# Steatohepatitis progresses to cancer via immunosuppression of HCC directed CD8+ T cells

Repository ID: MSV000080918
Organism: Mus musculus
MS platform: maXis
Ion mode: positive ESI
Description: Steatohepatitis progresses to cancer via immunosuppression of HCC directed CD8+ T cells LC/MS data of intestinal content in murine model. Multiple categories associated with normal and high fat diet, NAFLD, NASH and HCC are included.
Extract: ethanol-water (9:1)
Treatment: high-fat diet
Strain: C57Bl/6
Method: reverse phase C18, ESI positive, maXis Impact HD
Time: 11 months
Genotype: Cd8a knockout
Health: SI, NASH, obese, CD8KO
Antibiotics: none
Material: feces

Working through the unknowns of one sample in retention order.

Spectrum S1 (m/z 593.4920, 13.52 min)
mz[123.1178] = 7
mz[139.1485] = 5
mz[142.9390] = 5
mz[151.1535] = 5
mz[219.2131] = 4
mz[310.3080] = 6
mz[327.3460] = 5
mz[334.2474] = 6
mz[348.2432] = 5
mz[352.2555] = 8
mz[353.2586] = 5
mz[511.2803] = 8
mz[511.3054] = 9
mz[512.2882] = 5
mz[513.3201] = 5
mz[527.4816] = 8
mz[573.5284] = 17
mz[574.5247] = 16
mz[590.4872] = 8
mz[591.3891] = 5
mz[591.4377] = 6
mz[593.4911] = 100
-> Ion formula probably C38H66NaO3+. Another ion of the same compound would help confirm this.

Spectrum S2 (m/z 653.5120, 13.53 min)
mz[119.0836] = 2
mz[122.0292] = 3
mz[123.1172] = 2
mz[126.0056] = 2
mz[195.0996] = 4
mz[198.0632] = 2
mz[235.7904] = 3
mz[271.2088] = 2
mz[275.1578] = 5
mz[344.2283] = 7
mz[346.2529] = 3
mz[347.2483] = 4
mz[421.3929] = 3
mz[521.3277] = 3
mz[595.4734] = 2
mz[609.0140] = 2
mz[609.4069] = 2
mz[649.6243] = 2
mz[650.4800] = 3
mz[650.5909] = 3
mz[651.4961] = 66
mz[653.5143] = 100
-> Ion formula probably C40H70NaO5+. Another ion of the same compound would help confirm this.

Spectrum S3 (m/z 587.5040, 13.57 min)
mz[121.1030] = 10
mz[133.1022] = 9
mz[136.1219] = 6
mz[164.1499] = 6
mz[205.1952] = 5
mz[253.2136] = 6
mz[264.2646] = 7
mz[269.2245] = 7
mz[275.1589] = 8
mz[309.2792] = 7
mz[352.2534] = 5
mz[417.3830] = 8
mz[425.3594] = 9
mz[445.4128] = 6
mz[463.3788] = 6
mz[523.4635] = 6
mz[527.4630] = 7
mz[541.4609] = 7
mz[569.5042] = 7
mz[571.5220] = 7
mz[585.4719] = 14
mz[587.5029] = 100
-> Ion formula probably C38H67O4+. This scan alone may not settle the call.

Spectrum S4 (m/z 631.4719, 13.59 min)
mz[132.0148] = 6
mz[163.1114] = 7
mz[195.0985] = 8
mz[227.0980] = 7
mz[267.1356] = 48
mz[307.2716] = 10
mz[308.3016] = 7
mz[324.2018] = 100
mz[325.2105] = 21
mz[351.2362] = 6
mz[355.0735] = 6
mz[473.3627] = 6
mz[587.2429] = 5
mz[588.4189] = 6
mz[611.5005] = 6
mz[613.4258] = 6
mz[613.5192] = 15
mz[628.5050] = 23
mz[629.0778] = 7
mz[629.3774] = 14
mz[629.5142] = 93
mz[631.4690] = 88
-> Ion formula probably C40H64NaO4+. Another ion of the same compound would help confirm this.

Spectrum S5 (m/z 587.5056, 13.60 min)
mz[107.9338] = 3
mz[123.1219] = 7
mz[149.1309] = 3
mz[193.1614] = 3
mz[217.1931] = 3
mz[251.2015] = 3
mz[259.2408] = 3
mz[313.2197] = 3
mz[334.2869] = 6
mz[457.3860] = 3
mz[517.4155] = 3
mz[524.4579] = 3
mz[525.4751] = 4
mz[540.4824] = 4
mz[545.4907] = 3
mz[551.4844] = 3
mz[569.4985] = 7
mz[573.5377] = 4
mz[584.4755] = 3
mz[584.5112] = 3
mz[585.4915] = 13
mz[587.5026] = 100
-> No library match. No formula scored well. Mass differences fit H2O to 569.4985.

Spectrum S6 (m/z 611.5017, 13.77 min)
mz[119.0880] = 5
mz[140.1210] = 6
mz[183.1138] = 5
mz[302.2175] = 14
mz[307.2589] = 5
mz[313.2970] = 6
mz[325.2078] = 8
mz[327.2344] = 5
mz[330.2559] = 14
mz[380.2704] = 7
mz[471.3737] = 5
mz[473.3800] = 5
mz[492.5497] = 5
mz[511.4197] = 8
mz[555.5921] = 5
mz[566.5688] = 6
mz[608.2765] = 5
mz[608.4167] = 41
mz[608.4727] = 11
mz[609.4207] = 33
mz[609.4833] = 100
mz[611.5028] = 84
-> Ion formula probably C40H67O4+. This scan alone may not settle the call.

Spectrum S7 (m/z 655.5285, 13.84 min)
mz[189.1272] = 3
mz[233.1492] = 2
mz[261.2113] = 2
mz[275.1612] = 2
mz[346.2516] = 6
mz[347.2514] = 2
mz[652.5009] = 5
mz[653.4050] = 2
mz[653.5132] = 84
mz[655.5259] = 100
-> Likely inorganic or metal-containing ion. This scan alone may not settle the call. (p = 0.74)

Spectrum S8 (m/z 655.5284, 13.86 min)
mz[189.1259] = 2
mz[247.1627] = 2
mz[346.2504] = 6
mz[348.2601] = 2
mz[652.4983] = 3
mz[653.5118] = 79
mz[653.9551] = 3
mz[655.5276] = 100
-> Likely inorganic or metal-containing ion. This scan alone may not settle the call. (p = 0.70)

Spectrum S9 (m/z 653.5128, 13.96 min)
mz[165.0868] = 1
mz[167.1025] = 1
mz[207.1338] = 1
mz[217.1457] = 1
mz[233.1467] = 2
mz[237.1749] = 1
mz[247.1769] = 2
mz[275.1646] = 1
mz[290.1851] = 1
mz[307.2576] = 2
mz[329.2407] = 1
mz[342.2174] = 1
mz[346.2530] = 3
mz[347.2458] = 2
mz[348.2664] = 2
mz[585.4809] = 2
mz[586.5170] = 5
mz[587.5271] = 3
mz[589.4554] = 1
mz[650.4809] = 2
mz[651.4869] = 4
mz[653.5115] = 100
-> Ion formula probably C40H70NaO5+. Another ion of the same compound would help confirm this.

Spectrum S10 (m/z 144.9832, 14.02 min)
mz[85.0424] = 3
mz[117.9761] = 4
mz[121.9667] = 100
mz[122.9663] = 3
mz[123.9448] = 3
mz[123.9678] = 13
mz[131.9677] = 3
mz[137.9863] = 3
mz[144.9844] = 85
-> Likely inorganic or metal-containing ion. (p = 0.80)

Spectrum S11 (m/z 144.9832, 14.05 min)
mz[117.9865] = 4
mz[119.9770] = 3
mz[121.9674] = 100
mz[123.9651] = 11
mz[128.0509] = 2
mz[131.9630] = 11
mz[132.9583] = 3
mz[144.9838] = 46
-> Likely inorganic or metal-containing ion. (p = 0.80)

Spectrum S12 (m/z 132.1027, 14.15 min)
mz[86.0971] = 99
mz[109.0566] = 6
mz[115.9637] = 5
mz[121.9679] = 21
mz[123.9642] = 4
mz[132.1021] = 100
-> C6H14NO2+; most likely C6H13NO2 as [M+H]+. No structure assigned. This scan alone may not settle the call. (p = 0.78).
Assigned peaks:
- 132.1021 = C6H14NO2+ precursor
- 86.0971 = C5H12N+ loss of CH2O2
Ranked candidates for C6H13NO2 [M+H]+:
- Isoleucine, CCC(C)C(N)C(=O)O: 22%
- Leucine, CC(C)CC(N)C(=O)O: 4%
- other: 74%

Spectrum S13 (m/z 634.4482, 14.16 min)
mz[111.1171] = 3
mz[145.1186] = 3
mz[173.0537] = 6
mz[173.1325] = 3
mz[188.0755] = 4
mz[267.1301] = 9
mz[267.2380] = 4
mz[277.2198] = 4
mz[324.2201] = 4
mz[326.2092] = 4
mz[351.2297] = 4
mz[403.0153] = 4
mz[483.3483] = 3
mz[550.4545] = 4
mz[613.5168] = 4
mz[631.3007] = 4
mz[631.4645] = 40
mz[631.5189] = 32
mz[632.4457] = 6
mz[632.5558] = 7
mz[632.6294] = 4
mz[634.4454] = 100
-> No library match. No formula scored well. Fragments with one fitting formula: 173.1325 C13H17+, 111.1171 C8H15+.

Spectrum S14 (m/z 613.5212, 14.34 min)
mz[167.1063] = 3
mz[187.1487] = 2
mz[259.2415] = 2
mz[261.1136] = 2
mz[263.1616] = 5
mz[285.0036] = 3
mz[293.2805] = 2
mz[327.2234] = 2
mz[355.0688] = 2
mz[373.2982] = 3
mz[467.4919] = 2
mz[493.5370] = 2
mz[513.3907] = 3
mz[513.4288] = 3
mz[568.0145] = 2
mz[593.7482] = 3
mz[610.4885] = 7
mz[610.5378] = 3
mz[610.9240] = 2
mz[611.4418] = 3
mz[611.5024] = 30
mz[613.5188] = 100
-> Ion formula probably C40H69O4+. This scan alone may not settle the call.

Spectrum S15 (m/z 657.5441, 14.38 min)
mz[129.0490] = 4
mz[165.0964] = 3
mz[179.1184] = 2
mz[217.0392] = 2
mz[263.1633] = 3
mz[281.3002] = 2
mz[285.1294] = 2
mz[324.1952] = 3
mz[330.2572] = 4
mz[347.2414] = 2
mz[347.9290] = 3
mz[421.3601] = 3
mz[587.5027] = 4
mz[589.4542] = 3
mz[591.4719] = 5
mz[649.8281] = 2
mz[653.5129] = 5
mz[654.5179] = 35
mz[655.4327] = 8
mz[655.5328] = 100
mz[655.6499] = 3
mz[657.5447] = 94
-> Likely inorganic or metal-containing ion. (p = 0.80)
